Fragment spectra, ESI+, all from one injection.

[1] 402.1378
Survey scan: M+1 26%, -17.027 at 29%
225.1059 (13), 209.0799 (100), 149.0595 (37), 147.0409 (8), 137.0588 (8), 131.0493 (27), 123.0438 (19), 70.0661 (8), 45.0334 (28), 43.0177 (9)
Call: C17H24NO10+; most likely C17H20O10 as [M+NH4]+. No structure assigned. Confidence 0.78. Retention time: 6.7 min. Collision energy 20.
Peak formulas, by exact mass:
- 43.0177: C2H3O+
- 45.0334: C2H5O+
- 123.0438: C7H7O2+
- 131.0493: C9H7O+
- 137.0588: C8H9O2+
- 149.0595: C9H9O2+
- 209.0799: C11H13O4+ (C6H11NO6 lost)

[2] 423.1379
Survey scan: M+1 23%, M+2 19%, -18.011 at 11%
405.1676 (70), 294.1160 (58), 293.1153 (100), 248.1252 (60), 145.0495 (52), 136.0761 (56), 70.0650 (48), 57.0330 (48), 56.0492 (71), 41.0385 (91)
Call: Tentative composition C19H23N2O9+. Another ion of the same compound would help confirm this. Retention time: 6.7 min. Collision energy 20.

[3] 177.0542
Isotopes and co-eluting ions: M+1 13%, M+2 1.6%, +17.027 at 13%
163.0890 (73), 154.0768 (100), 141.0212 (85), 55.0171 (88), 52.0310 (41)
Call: Tentative composition C10H9O3+. This scan alone may not settle the call. Some main peaks are unassigned, so the spectrum may be mixed. Retention time: 6.8 min. Collision energy 20.

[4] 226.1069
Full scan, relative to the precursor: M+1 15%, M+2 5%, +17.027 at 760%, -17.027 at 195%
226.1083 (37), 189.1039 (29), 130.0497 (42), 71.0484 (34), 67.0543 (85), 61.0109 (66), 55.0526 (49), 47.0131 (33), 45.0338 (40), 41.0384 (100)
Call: C11H16NO4+; most likely C11H15NO4 as [M+H]+. No structure assigned. This scan alone may not settle the call. Confidence 0.77. Retention time: 6.8 min. Collision energy 20.
Peak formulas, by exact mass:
- 41.0384: C3H5+ (C8H11NO4 lost)
- 45.0338: C2H5O+ (C9H11NO3 lost)
- 47.0131: CH3O2+ (C10H13NO2 lost)
- 67.0543: C5H7+ (C6H9NO4 lost)
- 71.0484: C4H7O+ (C7H9NO3 lost)
- 130.0497: C5H8NO3+ (C6H8O lost)
- 226.1083: C11H16NO4+ (precursor)
Chance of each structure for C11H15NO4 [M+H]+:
- CC(C)(C)C1OC(=O)C2(C=O)CCC(=O)N12: 0.23
- CC=CC=CC(=O)N1CC(O)CC1C(=O)O: 0.06
- other: 0.71

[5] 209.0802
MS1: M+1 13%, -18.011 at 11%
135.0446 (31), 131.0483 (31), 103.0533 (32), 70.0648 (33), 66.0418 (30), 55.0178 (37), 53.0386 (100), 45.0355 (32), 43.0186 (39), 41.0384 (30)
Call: Low-mass fragments fit 103.0533 C8H7+, 70.0648 C4H8N+, 55.0178 C3H3O+, 53.0386 C4H5+, 41.0384 C3H5+. Possible markers: 70.0648 (proline immonium). Retention time: 6.7 min. Collision energy 20.

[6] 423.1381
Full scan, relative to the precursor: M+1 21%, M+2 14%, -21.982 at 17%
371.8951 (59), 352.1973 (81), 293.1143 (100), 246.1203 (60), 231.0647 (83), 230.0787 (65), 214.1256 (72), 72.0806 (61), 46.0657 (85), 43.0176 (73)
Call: Composition C19H23N2O9+; not identified further. Another ion of the same compound would help confirm this. Retention time: 6.8 min. Collision energy 20.

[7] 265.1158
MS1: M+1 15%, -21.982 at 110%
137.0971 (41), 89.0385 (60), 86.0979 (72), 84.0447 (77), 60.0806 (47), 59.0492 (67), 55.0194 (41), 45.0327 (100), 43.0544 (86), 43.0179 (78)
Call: Tentative composition C11H18N2NaO4+. Another ion of the same compound would help confirm this. Confidence 0.64. Retention time: 6.7 min. Collision energy 20.
Peak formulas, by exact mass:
- 43.0179: C2H3O+
- 43.0544: C3H7+
- 45.0327: C2H5O+
- 59.0492: C3H7O+
- 60.0806: C3H10N+
- 84.0447: C4H6NO+ (C7H12NNaO3 lost)
- 89.0385: C7H5+ (C4H13N2NaO4 lost)

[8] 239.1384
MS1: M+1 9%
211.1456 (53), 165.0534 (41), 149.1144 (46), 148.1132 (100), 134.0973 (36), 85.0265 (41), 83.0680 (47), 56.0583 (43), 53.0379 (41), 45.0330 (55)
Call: Low-mass fragments fit 53.0379 C4H5+, 45.0330 C2H5O+. Retention time: 6.8 min. Collision energy 20.

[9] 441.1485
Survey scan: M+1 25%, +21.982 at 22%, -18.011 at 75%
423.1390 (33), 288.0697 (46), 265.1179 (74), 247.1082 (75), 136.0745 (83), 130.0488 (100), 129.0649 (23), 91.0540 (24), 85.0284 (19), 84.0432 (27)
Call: Tentative composition C19H25N2O10+. Confidence 0.68. Retention time: 6.7 min. Collision energy 20.
Peak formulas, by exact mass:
- 84.0432: C4H6NO+
- 85.0284: C4H5O2+
- 91.0540: C7H7+
- 129.0649: C5H9N2O2+
- 130.0488: C5H8NO3+
- 136.0745: C8H10NO+
- 265.1179: C13H17N2O4+ (C6H8O6 lost)
- 288.0697: C11H14NO8+ (C8H11NO2 lost)
- 423.1390: C19H23N2O9+ (H2O lost)

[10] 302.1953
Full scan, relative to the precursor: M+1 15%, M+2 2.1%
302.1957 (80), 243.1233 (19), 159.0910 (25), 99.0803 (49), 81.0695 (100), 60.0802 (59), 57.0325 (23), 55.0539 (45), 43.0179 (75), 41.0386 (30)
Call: C15H28NO5+; most likely C15H27NO5 as [M+H]+. No structure assigned. This scan alone may not settle the call. Confidence 0.76. Retention time: 6.7 min. Collision energy 20.
Peak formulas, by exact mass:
- 41.0386: C3H5+
- 43.0179: C2H3O+
- 55.0539: C4H7+
- 57.0325: C3H5O+
- 60.0802: C3H10N+
- 81.0695: C6H9+
- 99.0803: C6H11O+
- 302.1957: C15H28NO5+ (precursor)

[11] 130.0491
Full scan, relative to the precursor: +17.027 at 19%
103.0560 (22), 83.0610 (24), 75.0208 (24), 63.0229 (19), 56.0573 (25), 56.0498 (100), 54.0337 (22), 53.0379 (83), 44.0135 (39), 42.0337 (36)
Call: C5H8NO3+; most likely C5H7NO3 as [M+H]+. No structure assigned. Class: Carboxylic acids and derivatives. Confidence 0.88. Retention time: 6.8 min. Collision energy 20.
Peak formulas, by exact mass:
- 42.0337: C2H4N+ (C3H4O3 lost)
- 44.0135: CH2NO+ (C4H6O2 lost)
- 53.0379: C4H5+ (CH3NO3 lost)
- 54.0337: C3H4N+ (C2H4O3 lost)
- 56.0498: C3H6N+ (C2H2O3 lost)
Chance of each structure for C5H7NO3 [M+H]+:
- Pyroglutamic acid, O=C1CCC(C(=O)O)N1: 0.28
- other: 0.72

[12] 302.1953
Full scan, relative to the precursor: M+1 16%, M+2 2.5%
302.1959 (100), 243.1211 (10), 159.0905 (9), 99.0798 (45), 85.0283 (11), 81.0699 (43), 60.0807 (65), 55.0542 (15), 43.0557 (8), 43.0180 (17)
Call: C15H28NO5+; most likely C15H27NO5 as [M+H]+. No structure assigned. Confidence 0.80. Retention time: 6.7 min. Collision energy 20.
Peak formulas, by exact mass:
- 43.0180: C2H3O+
- 55.0542: C4H7+
- 60.0807: C3H10N+
- 81.0699: C6H9+
- 85.0283: C4H5O2+
- 99.0798: C6H11O+
- 243.1211: C12H19O5+ (C3H9N lost)
- 302.1959: C15H28NO5+ (precursor)

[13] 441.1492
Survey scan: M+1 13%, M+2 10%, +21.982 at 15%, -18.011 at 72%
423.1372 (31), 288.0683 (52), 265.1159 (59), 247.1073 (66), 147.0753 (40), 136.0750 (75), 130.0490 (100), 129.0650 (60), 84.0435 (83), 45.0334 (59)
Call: C19H25N2O10+; most likely C19H24N2O10 as [M+H]+. No structure assigned. Class: Carboxylic acids and derivatives. This scan alone may not settle the call. Confidence 0.91. Retention time: 6.7 min. Collision energy 20.
Peak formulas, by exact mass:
- 45.0334: C2H5O+
- 84.0435: C4H6NO+
- 129.0650: C5H9N2O2+
- 130.0490: C5H8NO3+
- 136.0750: C8H10NO+
- 147.0753: C5H11N2O3+
- 247.1073: C13H15N2O3+ (C6H10O7 lost)
- 423.1372: C19H23N2O9+ (H2O lost)
Chance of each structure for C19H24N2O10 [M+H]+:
- NC(=O)CCC(NC(=O)Cc1ccccc1)C(=O)OC1OC(C(=O)O)C(O)C(O)C1O (in silico): 0.12
- other: 0.88

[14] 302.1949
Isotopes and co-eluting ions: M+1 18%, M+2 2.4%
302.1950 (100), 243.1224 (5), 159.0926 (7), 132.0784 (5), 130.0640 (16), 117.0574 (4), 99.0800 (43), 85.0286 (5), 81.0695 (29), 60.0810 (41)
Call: C15H28NO5+; most likely C15H27NO5 as [M+H]+. No structure assigned. Confidence 0.78. Retention time: 6.7 min. Collision energy 20.
Peak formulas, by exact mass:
- 60.0810: C3H10N+
- 81.0695: C6H9+
- 85.0286: C4H5O2+
- 99.0800: C6H11O+
- 117.0574: C8H7N+•
- 130.0640: C9H8N+ (C6H20O5 lost)
- 243.1224: C12H19O5+ (C3H9N lost)
- 302.1950: C15H28NO5+ (precursor)

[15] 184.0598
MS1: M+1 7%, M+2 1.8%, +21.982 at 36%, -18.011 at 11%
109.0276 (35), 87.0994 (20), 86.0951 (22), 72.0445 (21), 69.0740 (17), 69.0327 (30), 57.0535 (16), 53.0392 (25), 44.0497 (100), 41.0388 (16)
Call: Composition C8H10NO4+; not identified further. This scan alone may not settle the call. Confidence 0.92. Retention time: 6.8 min. Collision energy 20.
Peak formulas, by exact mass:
- 41.0388: C3H5+ (C5H5NO4 lost)
- 44.0497: C2H6N+ (C6H4O4 lost)
- 53.0392: C4H5+ (C4H5NO4 lost)
- 69.0327: C4H5O+ (C4H5NO3 lost)
- 72.0445: C3H6NO+ (C5H4O3 lost)
- 109.0276: C6H5O2+ (C2H5NO2 lost)
Chance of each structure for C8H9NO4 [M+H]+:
- 2-[(5-methylfuran-2-carbonyl)amino]acetic acid, Cc1ccc(C(=O)NCC(=O)O)o1: 0.14
- other: 0.86

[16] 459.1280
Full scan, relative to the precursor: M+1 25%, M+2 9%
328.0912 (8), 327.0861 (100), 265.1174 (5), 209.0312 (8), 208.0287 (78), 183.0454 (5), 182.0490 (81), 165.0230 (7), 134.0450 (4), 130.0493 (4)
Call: Likely CSc1nc(NC(=O)NC(C(=O)O)C(C)O)c2ncn(C3OC(CO)C(O)C3O)c2n1 (C16H22N6O8S, [M+H]+). Class: Purine nucleosides. Confidence 0.72. Retention time: 6.7 min. Collision energy 20.
Peak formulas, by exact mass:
- 165.0230: C6H5N4S+
- 182.0490: C6H8N5S+
- 208.0287: C7H6N5OS+
- 265.1174: C13H17N2O4+ (C3H6N4O4S lost)
- 327.0861: C11H15N6O4S+ (piece *n1cnc2c(NC(=O)NC(C(=O)O)C(C)O)nc(SC)nc21)
Chance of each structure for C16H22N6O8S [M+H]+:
- CSc1nc(NC(=O)NC(C(=O)O)C(C)O)c2ncn(C3OC(CO)C(O)C3O)c2n1: 0.72
- other: 0.28

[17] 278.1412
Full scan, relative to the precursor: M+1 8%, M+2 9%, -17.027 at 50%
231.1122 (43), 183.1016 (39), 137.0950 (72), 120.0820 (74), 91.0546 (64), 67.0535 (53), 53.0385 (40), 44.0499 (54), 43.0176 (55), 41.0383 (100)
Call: Low-mass fragments fit 67.0535 C5H7+, 53.0385 C4H5+, 44.0499 C2H6N+, 43.0176 C2H3O+, 41.0383 C3H5+. Retention time: 6.8 min. Collision energy 20.

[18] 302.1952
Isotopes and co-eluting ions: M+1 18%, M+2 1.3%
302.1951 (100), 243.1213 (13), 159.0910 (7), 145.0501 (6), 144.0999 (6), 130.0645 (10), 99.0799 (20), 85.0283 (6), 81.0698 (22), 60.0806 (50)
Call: C15H28NO5+; most likely C15H27NO5 as [M+H]+. No structure assigned. Confidence 0.78. Retention time: 6.7 min. Collision energy 20.
Peak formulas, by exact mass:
- 60.0806: C3H10N+
- 81.0698: C6H9+
- 85.0283: C4H5O2+
- 99.0799: C6H11O+
- 130.0645: C9H8N+ (C6H20O5 lost)
- 243.1213: C12H19O5+ (C3H9N lost)
- 302.1951: C15H28NO5+ (precursor)

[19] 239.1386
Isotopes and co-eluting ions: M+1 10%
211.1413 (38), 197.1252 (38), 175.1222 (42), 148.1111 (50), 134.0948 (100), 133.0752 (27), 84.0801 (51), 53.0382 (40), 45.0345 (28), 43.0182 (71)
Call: Losses from the precursor: CH2O2 + H2O to 175.1222. Low-mass fragments fit 148.1111 C10H14N+, 133.0752 C8H9N2+, 84.0801 C5H10N+, 53.0382 C4H5+, 43.0182 C2H3O+. Possible markers: 84.0801 (lysine or pipecolate immonium). Retention time: 6.7 min. Collision energy 20.

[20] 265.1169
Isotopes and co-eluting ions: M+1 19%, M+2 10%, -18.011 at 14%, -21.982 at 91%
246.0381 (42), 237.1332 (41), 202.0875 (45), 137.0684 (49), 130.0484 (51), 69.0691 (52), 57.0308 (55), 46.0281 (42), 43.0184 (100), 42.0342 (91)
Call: Low-mass fragments fit 69.0691 C5H9+, 42.0342 C2H4N+. Retention time: 6.7 min. Collision energy 20.

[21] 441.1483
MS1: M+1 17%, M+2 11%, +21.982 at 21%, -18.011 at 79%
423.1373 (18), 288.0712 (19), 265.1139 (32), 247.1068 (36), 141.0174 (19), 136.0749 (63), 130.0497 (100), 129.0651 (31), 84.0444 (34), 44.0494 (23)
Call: Tentative composition C19H25N2O10+. Class: Carboxylic acids and derivatives. Confidence 0.59. Retention time: 6.8 min. Collision energy 20.
Peak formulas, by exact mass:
- 44.0494: C2H6N+
- 84.0444: C4H6NO+
- 129.0651: C5H9N2O2+
- 130.0497: C5H8NO3+
- 136.0749: C8H10NO+
- 141.0174: C6H5O4+
- 247.1068: C13H15N2O3+ (C6H10O7 lost)
- 288.0712: C11H14NO8+ (C8H11NO2 lost)
- 423.1373: C19H23N2O9+ (H2O lost)

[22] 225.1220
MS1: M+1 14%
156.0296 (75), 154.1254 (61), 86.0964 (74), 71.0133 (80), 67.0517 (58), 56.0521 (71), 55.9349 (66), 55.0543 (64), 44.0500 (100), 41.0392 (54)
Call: Tentative composition C11H17N2O3+. Retention time: 6.7 min. Collision energy 20.

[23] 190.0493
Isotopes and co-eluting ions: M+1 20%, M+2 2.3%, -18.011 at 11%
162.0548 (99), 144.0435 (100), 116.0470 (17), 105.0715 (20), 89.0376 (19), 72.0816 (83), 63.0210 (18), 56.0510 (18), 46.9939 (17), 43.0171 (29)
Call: C10H8NO3+; most likely C10H7NO3 as [M+H]+. No structure assigned. Retention time: 6.7 min. Collision energy 20.

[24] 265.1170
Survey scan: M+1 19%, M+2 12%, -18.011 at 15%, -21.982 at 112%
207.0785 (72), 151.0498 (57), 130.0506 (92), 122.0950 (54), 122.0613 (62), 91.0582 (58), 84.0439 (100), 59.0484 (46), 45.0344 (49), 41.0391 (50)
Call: Tentative composition C13H17N2O4+. Retention time: 6.7 min. Collision energy 20.

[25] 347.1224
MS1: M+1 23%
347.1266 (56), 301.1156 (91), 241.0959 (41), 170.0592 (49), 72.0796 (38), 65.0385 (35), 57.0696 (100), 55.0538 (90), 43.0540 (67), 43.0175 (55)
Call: Low-mass fragments fit 65.0385 C5H5+, 57.0696 C4H9+, 55.0538 C4H7+, 43.0540 C3H7+, 43.0175 C2H3O+. Retention time: 6.7 min. Collision energy 20.

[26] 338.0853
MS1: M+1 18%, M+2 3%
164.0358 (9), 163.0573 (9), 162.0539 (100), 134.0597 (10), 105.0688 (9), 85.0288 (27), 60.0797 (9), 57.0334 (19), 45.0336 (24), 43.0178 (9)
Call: Tentative composition C15H16NO8+. Confidence 0.81. Retention time: 6.7 min. Collision energy 20.
Peak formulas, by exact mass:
- 43.0178: C2H3O+
- 45.0336: C2H5O+
- 57.0334: C3H5O+
- 60.0797: C3H10N+
- 85.0288: C4H5O2+
- 105.0688: C8H9+
- 134.0597: C8H8NO+
- 162.0539: C9H8NO2+ (C6H8O6 lost)

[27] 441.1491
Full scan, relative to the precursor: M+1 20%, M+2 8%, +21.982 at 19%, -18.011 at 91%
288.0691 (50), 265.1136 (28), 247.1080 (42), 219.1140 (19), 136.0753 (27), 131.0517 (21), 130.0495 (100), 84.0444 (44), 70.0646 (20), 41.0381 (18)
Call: Tentative composition C19H25N2O10+. This scan alone may not settle the call. Confidence 0.80. Retention time: 6.7 min. Collision energy 20.
Peak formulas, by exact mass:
- 41.0381: C3H5+
- 70.0646: C4H8N+
- 84.0444: C4H6NO+
- 130.0495: C5H8NO3+
- 136.0753: C8H10NO+

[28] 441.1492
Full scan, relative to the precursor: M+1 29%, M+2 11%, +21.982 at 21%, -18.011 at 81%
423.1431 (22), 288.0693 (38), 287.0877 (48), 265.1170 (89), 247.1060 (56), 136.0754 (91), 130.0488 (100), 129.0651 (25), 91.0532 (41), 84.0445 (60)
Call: C19H25N2O10+; most likely C19H24N2O10 as [M+H]+. No structure assigned. Class: Carboxylic acids and derivatives. This scan alone may not settle the call. Confidence 0.91. Retention time: 6.8 min. Collision energy 20.
Peak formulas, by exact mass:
- 84.0445: C4H6NO+
- 91.0532: C7H7+
- 129.0651: C5H9N2O2+
- 130.0488: C5H8NO3+
- 136.0754: C8H10NO+
- 247.1060: C13H15N2O3+ (C6H10O7 lost)
- 265.1170: C13H17N2O4+ (C6H8O6 lost)
- 288.0693: C11H14NO8+ (C8H11NO2 lost)
Chance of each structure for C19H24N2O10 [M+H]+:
- NC(=O)CCC(NC(=O)Cc1ccccc1)C(=O)OC1OC(C(=O)O)C(O)C(O)C1O (in silico): 0.12
- other: 0.88

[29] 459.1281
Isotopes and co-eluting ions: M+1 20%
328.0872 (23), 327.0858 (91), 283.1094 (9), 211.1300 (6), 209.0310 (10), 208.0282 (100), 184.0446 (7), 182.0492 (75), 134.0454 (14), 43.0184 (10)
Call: Likely CSc1nc(NC(=O)NC(C(=O)O)C(C)O)c2ncn(C3OC(CO)C(O)C3O)c2n1 (C16H22N6O8S, [M+H]+). Class: Purine nucleosides. Confidence 0.71. Retention time: 6.7 min. Collision energy 20.
Peak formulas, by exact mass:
- 43.0184: C2H3O+
- 134.0454: C5H4N5+
- 182.0492: C6H8N5S+
- 184.0446: C4H10NO7+
- 208.0282: C7H6N5OS+
- 211.1300: C8H15N6O+
- 283.1094: C13H19N2O3S+ (C3H4N4O5 lost)
- 327.0858: C11H15N6O4S+ (piece *n1cnc2c(NC(=O)NC(C(=O)O)C(C)O)nc(SC)nc21)
Chance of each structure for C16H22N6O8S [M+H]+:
- CSc1nc(NC(=O)NC(C(=O)O)C(C)O)c2ncn(C3OC(CO)C(O)C3O)c2n1: 0.71
- other: 0.29

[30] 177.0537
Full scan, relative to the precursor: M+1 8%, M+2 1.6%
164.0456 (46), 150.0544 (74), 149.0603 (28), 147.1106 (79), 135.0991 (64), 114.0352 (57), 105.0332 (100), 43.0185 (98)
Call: Tentative composition C10H9O3+. Retention time: 6.7 min. Collision energy 20.

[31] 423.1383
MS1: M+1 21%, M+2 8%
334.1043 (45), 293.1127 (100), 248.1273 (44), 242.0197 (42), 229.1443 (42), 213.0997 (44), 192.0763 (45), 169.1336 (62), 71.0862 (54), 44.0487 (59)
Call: Tentative composition C19H23N2O9+. Another ion of the same compound would help confirm this. Confidence 0.84. Retention time: 6.8 min. Collision energy 20.
Peak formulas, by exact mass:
- 44.0487: C2H6N+
- 71.0862: C5H11+
- 169.1336: C9H17N2O+
- 213.0997: C10H15NO4+•
- 229.1443: C15H19NO+•
- 248.1273: C14H18NO3+ (C5H5NO6 lost)
- 293.1127: C14H17N2O5+ (C5H6O4 lost)
- 334.1043: C17H18O7+•

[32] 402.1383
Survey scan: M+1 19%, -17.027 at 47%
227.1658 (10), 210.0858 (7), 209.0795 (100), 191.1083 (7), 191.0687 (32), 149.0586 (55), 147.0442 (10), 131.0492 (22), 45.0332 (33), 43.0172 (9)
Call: Tentative composition C17H24NO10+. Confidence 0.57. Retention time: 6.7 min. Collision energy 20.
Peak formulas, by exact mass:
- 43.0172: C2H3O+
- 45.0332: C2H5O+
- 131.0492: C9H7O+
- 147.0442: C9H7O2+
- 149.0586: C9H9O2+
- 191.0687: C11H11O3+
- 209.0795: C11H13O4+ (C6H11NO6 lost)

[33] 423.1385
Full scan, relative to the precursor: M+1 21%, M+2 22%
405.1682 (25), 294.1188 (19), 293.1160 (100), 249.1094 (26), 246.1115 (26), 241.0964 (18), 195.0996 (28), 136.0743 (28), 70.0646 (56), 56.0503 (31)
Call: Tentative composition C19H23N2O9+. Another ion of the same compound would help confirm this. Retention time: 6.7 min. Collision energy 20.

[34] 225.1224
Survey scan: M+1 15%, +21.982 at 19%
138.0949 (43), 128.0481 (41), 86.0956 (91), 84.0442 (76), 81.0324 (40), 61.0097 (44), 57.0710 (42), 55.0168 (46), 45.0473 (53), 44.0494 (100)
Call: Tentative composition C11H17N2O3+. Confidence 0.81. Retention time: 6.7 min. Collision energy 20.
Peak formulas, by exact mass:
- 44.0494: C2H6N+ (C9H11NO3 lost)
- 55.0168: C3H3O+ (C8H14N2O2 lost)
- 81.0324: C5H5O+ (C6H12N2O2 lost)
- 84.0442: C4H6NO+ (C7H11NO2 lost)
- 86.0956: C5H12N+ (C6H5NO3 lost)
- 128.0481: C9H6N+ (C2H11NO3 lost)

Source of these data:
Species: Homo sapiens
Mass spectrometer: Bruker TIMS tof MS
Extract: FASP residue (concentrate)
Material: urine
Sample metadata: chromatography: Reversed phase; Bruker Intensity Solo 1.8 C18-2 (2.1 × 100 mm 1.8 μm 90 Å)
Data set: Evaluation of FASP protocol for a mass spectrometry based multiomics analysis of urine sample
